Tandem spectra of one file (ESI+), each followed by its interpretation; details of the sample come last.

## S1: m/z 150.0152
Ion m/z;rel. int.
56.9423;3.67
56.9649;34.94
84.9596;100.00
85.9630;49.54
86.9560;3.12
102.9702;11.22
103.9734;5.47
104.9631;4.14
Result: Reads as inorganic or metal-containing ion. Estimated probability 0.80. RT = 10.3 min CE 60.

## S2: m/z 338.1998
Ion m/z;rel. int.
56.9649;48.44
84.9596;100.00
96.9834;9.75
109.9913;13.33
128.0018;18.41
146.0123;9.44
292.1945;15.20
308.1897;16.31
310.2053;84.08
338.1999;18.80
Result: Losses from the precursor: CO to 310.2053, CH2O to 308.1897, CH2O2 to 292.1945. No formula scored well. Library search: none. RT = 10.3 min CE 60.

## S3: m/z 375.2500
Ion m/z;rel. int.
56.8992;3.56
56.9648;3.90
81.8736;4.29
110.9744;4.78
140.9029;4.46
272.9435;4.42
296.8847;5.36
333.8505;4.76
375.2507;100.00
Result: The ion is C21H36NaO4+. This ion alone may not settle the call. RT = 10.3 min CE 60.

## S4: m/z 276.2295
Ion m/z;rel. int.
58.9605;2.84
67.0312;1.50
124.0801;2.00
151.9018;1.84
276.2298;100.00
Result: The ion is C16H31NNaO+. This ion alone may not settle the call. RT = 10.3 min CE 60.

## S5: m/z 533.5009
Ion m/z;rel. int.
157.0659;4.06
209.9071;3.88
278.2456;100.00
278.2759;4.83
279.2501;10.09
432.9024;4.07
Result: Likely Palmitamide, CCCCCCCCCCCCCCCC(N)=O or a close isomer (C16H33NO, [2M+Na]+). This ion alone may not settle the call. Estimated probability 0.80. RT = 10.7 min CE 60.
Peak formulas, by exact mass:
278.2456: C16H33NNaO+

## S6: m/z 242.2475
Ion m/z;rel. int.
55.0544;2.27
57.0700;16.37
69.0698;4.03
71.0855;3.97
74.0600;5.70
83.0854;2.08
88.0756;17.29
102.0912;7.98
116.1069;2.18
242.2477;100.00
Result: [M+H]+ of C15H31NO; a weak lead is Pentadecanamide, CCCCCCCCCCCCCCC(N)=O or something close to it. Estimated probability 0.53. RT = 10.4 min CE 60.
Peak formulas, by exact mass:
55.0544: C4H7+
57.0700: C4H9+
69.0698: C5H9+
71.0855: C5H11+
74.0600: C3H8NO+
83.0854: C6H11+
88.0756: C4H10NO+
102.0912: C5H12NO+
116.1069: C6H14NO+
242.2477: C15H32NO+ (precursor)
Structure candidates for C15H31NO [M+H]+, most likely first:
Pentadecanamide, CCCCCCCCCCCCCCC(N)=O (29%)
other (71%)

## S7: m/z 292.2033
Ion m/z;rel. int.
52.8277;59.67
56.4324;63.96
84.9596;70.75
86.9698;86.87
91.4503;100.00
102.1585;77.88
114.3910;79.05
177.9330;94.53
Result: The ion is C16H31KNO+. This ion alone may not settle the call. Some main peaks are unassigned, so the spectrum may be mixed. RT = 10.3 min CE 60.

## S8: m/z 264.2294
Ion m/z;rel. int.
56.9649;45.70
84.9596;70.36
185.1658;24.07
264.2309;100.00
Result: The ion is C15H31NNaO+. This ion alone may not settle the call. Some main peaks are unassigned, so the spectrum may be mixed. RT = 10.4 min CE 60.

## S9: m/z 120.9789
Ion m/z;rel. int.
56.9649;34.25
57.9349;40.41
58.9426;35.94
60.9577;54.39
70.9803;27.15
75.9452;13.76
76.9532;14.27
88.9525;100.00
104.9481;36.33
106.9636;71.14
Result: Reads as inorganic or metal-containing ion. Estimated probability 0.80. RT = 10.8 min CE 60.

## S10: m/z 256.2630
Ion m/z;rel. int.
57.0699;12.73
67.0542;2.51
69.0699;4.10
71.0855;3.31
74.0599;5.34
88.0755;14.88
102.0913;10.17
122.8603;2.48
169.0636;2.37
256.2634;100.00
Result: Likely Palmitamide, CCCCCCCCCCCCCCCC(N)=O or a close isomer (C16H33NO, [M+H]+). Estimated probability 0.84. RT = 10.6 min CE 60.
Peak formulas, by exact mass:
57.0699: C4H9+
67.0542: C5H7+
69.0699: C5H9+
71.0855: C5H11+
74.0599: C3H8NO+
88.0755: C4H10NO+
102.0913: C5H12NO+
256.2634: C16H34NO+ (precursor)
Structure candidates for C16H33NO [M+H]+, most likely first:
Palmitamide, CCCCCCCCCCCCCCCC(N)=O (84%)
other (16%)

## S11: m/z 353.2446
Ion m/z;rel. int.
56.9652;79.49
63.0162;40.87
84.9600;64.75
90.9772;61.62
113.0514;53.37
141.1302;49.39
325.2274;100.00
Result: The ion is C19H38KO3+. This ion alone may not settle the call. Some main peaks are unassigned, so the spectrum may be mixed. RT = 10.6 min CE 60.

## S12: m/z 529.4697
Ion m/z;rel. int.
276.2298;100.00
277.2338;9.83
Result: A weak lead: FA 16:1 amide, C16H31NO, [2M+Na]+. This ion alone may not settle the call. Estimated probability 0.63. RT = 10.3 min CE 60.
Peak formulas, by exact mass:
276.2298: C16H31NNaO+

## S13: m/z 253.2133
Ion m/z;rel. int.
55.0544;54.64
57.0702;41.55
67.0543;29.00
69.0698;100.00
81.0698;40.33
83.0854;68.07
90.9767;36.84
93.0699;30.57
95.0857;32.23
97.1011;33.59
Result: By mass alone: 57.0702 C4H9+. No formula scored well. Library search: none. RT = 10.4 min CE 60.

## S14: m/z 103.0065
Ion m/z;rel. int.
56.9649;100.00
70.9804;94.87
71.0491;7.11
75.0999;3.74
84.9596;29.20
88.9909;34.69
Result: Reads as inorganic or metal-containing ion. Estimated probability 0.80. RT = 10.5 min CE 60.

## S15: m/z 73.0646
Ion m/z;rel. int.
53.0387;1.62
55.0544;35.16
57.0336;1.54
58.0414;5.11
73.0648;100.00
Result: C4H9O+; most likely C4H8O as [M+H]+. No structure assigned. Likely class: Organooxygen compounds. Estimated probability 0.95. RT = 10.6 min CE 60.
Peak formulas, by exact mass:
55.0544: C4H7+
57.0336: C3H5O+
73.0648: C4H9O+ (precursor)
Structure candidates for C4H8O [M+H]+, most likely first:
Butanone, CCC(C)=O (29%)
2-methylpropanal, CC(C)C=O (11%)
other (60%)

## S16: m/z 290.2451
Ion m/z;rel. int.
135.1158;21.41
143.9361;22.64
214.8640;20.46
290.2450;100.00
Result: The ion is C17H33NNaO+. This ion alone may not settle the call. RT = 10.6 min CE 60.

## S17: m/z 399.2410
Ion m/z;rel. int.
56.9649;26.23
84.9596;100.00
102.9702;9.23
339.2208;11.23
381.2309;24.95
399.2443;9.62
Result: No formula scored well. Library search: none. The spectrum may be mixed. RT = 10.6 min CE 60.

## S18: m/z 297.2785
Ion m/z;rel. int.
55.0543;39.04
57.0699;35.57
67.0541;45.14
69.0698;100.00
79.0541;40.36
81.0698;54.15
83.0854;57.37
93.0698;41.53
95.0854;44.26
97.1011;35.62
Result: A weak lead: FA 18:1 methyl ester, C19H36O2, [M+H]+. Estimated probability 0.65. RT = 10.5 min CE 60.
Peak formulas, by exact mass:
55.0543: C4H7+
57.0699: C4H9+
67.0541: C5H7+
69.0698: C5H9+
79.0541: C6H7+
81.0698: C6H9+
83.0854: C6H11+
93.0698: C7H9+
95.0854: C7H11+
97.1011: C7H13+

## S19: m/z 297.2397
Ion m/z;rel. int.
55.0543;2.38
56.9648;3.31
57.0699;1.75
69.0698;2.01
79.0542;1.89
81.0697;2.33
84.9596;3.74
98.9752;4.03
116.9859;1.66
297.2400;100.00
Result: By mass alone: 81.0697 C6H9+, 79.0542 C6H7+, 69.0698 C5H9+, 57.0699 C4H9+, 55.0543 C4H7+. No formula scored well. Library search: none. RT = 10.4 min CE 60.

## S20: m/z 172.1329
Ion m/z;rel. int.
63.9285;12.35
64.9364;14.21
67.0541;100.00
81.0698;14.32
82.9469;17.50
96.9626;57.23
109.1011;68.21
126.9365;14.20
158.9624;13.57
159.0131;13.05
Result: Tentative composition C9H18NO2+. This spectrum alone may not be enough to confirm it. Estimated probability 0.84. RT = 10.4 min CE 60.
Peak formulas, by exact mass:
67.0541: C5H7+
81.0698: C6H9+
109.1011: C8H13+

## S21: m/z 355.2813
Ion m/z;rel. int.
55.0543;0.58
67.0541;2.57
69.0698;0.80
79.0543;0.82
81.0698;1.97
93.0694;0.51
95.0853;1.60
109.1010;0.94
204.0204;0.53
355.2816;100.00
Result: By mass alone: 109.1010 C8H13+, 95.0853 C7H11+, 93.0694 C7H9+, 81.0698 C6H9+, 79.0543 C6H7+, 69.0698 C5H9+, 67.0541 C5H7+, 55.0543 C4H7+. No formula scored well. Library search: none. RT = 10.5 min CE 60.

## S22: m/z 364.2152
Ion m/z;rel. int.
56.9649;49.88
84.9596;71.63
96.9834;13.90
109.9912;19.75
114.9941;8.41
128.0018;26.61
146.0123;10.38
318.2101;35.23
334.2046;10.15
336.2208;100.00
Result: Probably not a sample metabolite as such: calcium adduct ion, CaC16H37N2O2Cl+. Estimated probability 0.59. RT = 10.5 min CE 60.

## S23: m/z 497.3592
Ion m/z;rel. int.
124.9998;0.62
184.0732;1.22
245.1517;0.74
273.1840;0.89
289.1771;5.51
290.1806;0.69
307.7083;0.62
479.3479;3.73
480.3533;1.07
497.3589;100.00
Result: Losses from the precursor: H2O to 479.3479. No formula scored well. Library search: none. RT = 10.4 min CE 60.

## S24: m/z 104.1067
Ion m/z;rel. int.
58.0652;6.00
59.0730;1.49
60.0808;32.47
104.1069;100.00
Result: [M]+ of C5H14NO; best candidate, uncertain: Choline, C[N+](C)(C)CCO. Likely class: Organonitrogen compounds. Estimated probability 0.59. RT = 10.5 min CE 60.
Peak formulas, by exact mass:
58.0652: C3H8N+
60.0808: C3H10N+
104.1069: C5H14NO+ (precursor)
Structure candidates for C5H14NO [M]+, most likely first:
Choline, C[N+](C)(C)CCO (59%)
other (41%)

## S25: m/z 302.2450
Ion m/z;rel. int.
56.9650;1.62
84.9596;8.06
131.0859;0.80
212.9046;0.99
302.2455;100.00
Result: The ion is C18H33NNaO+. This ion alone may not settle the call. The spectrum may be mixed. RT = 10.5 min CE 60.

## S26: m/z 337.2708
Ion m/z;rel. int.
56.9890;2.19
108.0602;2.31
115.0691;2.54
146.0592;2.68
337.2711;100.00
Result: The ion is C19H38NaO3+. This ion alone may not settle the call. RT = 10.5 min CE 60.

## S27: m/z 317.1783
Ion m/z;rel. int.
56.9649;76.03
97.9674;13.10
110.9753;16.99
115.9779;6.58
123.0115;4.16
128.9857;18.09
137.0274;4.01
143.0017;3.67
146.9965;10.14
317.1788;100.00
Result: Probably not a sample metabolite as such: calcium adduct ion, CaC18H29O2+. Estimated probability 0.93. RT = 10.6 min CE 60.

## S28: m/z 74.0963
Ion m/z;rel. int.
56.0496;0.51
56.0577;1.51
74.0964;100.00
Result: The ion is C4H12N+. This scan alone may not settle the call. RT = 10.6 min CE 60.

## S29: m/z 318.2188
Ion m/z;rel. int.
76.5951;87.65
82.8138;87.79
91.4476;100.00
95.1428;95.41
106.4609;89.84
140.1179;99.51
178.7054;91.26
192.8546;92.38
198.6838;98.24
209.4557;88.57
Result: The ion is C18H33KNO+. This ion alone may not settle the call. Some main peaks are unassigned, so the spectrum may be mixed. RT = 10.5 min CE 60.

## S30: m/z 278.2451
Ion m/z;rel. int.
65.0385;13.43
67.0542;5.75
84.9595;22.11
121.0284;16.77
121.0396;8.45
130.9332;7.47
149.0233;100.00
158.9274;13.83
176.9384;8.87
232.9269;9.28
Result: The ion is C16H33NNaO+. This ion alone may not settle the call. RT = 10.6 min CE 60.

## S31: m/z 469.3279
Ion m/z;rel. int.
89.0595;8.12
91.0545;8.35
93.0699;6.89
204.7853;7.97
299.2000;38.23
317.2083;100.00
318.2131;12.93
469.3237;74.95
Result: By mass alone: 93.0699 C7H9+, 91.0545 C7H7+, 89.0595 C4H9O2+. Formula candidates: C28H46NaO4+ (score 0.48, explains 79%). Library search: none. RT = 10.4 min CE 60.

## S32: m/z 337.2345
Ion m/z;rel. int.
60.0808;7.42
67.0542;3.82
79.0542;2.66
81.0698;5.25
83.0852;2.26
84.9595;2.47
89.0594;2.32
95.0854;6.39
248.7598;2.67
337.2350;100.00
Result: The ion is C18H34NaO4+. Likely class: Fatty Acyls. This ion alone may not settle the call. Estimated probability 0.98. RT = 10.4 min CE 60.
Peak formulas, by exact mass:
67.0542: C5H7+
79.0542: C6H7+
81.0698: C6H9+
83.0852: C6H11+
95.0854: C7H11+
337.2350: C18H34NaO4+ (precursor)

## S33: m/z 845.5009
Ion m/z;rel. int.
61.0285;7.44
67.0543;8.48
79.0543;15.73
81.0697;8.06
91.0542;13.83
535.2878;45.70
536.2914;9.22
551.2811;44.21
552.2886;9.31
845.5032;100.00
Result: By mass alone: 91.0542 C7H7+, 81.0697 C6H9+, 79.0543 C6H7+, 67.0543 C5H7+, 61.0285 C2H5O2+. No formula scored well. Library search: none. RT = 10.3 min CE 60.

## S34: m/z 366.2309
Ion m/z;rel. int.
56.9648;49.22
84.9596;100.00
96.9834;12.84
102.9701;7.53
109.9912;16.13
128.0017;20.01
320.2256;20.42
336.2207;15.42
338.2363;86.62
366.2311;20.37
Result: Losses from the precursor: CO to 338.2363, CH2O to 336.2207, CH2O2 to 320.2256. No formula scored well. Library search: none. RT = 10.7 min CE 60.

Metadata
Source: Quercus ilex
Instrument: Thermo Q Exactive Orbitrap
Sample: material: leaf; treatment: control (watered, not inoculated); time: day 12; method: positive mode; chromatography: Reversed phase; ACQUITY UPLC BEH C18 (100 x 2.1mm,1.7um)
Study: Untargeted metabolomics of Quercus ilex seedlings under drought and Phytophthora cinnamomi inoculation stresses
